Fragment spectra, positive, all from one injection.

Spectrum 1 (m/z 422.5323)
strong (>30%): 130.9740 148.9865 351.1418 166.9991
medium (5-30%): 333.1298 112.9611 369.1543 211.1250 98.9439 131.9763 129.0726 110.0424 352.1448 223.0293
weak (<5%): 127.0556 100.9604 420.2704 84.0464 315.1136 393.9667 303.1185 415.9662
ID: Likely inorganic or metal-containing ion. A better scan would help confirm this. Retention time: 4.2 min.

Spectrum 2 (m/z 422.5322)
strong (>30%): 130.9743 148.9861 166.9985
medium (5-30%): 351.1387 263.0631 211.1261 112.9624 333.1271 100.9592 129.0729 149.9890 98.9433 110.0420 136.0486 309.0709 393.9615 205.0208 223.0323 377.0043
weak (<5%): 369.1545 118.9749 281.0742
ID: Likely inorganic or metal-containing ion. Retention time: 4.3 min.

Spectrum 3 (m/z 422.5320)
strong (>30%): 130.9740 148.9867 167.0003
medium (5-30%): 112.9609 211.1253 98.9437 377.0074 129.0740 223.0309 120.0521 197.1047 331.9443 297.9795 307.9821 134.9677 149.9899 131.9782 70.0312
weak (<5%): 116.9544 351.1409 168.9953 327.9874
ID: Likely inorganic or metal-containing ion. Retention time: 4.3 min.

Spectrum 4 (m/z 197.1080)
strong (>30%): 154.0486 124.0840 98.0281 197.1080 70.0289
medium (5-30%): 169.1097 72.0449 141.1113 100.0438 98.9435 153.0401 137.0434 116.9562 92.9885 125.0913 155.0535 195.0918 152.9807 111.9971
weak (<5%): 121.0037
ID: No formula scored well. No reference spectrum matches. Retention time: 4.5 min.

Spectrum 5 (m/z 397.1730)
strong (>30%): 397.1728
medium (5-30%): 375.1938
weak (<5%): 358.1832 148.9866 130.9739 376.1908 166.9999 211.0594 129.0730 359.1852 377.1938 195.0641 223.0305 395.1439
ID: Tentative composition C20H26N2NaO5+. A better scan would help confirm this. Retention time: 4.6 min.

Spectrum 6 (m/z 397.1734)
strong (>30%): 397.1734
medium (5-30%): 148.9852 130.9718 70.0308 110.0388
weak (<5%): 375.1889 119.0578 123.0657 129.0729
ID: Tentative composition C20H26N2NaO5+. A better scan would help confirm this. Retention time: 4.6 min.

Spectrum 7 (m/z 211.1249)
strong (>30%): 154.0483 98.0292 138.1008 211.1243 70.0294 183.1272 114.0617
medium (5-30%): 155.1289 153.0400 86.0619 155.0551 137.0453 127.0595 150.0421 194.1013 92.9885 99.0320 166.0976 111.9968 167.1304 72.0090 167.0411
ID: No formula scored well. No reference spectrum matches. Retention time: 4.7 min.

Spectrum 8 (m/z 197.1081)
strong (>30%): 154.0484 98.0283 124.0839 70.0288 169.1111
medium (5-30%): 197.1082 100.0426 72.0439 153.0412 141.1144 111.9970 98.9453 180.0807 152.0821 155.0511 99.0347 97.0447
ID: No formula scored well. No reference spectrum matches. Retention time: 4.7 min.

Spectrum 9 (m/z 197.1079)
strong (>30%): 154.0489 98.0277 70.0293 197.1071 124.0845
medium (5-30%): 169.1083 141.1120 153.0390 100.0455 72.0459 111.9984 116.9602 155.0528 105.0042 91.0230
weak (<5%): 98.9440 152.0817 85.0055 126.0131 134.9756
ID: No formula scored well. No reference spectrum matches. Retention time: 4.7 min.

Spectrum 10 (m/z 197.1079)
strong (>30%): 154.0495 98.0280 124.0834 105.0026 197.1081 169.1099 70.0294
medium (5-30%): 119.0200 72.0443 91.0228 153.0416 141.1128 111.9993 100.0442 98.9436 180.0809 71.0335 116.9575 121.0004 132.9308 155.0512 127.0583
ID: No formula scored well. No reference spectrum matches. Retention time: 4.7 min.

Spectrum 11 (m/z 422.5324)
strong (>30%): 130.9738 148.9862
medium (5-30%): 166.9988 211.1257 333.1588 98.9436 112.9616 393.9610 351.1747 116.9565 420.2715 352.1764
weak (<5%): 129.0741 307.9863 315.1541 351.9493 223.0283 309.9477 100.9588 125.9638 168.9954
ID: Likely inorganic or metal-containing ion. Retention time: 4.8 min.

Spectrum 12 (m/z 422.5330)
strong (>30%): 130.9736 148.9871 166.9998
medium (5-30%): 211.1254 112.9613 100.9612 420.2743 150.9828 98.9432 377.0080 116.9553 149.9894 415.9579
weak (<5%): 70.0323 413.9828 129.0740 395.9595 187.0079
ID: Likely inorganic or metal-containing ion. Retention time: 4.9 min.

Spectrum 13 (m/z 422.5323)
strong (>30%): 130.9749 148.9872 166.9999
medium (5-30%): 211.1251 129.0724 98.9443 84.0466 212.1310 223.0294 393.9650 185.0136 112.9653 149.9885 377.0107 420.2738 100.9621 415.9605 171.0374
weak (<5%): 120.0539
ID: Likely inorganic or metal-containing ion. Retention time: 4.9 min.

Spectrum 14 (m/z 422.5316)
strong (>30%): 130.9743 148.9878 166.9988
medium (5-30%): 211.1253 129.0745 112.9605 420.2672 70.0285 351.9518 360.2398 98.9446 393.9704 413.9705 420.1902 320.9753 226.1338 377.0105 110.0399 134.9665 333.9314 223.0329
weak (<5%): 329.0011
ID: Likely inorganic or metal-containing ion. Retention time: 4.9 min.

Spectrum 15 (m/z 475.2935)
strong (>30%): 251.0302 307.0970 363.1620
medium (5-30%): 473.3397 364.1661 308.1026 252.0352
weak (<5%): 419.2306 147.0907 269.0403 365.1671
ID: Tentative composition C26H35N8O+. This ion alone may not settle the call. Some main peaks are unassigned, so the spectrum may be mixed. Retention time: 5.6 min.

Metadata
Source given for the study: Skin microbe isolates
Acquired on: impact HD
Setting: human skin isolate
Material: culture extract of skin isolate
Extract: SPE HLB, 100% MeOH elution
Medium: TSB
Dataset: Human Skin Microbiome Isolates
Keywords: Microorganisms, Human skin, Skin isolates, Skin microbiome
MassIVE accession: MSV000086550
